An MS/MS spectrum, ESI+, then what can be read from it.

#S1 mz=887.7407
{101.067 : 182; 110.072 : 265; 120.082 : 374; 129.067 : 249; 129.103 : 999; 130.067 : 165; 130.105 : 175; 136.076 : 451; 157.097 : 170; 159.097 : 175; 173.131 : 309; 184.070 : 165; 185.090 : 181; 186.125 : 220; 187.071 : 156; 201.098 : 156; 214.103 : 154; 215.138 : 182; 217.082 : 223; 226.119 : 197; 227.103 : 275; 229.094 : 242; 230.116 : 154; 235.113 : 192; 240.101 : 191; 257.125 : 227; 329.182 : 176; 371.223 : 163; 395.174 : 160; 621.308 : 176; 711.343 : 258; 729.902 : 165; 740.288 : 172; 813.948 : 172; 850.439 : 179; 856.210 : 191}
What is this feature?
Fragments with one fitting formula: 136.076 C8H10NO+, 129.103 C6H13N2O+, 120.082 C8H10N+. Commonly read as 136.076 (tyrosine immonium), 120.082 (phenylalanine immonium), though other structures fit. Formula: undetermined. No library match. It comes off at 5.8 min.

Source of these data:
Species: Homo sapiens
Mass spectrometer: maXis
Method: aqueous extract, maXis
Material: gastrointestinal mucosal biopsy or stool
Dataset: Human dataset
